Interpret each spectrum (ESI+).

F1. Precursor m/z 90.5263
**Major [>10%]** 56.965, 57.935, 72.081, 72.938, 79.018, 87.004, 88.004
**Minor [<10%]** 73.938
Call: No formula scored well. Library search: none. tR 24 s.

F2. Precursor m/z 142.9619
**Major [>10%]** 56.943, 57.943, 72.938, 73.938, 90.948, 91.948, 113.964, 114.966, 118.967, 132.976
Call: Reads as inorganic or metal-containing ion. tR 24 s.

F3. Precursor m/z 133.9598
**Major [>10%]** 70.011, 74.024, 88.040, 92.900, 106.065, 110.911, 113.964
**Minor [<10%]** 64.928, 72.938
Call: No formula scored well. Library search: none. tR 25 s.

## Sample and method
MS platform: q-exactive plus
Run details: run type: standard
Data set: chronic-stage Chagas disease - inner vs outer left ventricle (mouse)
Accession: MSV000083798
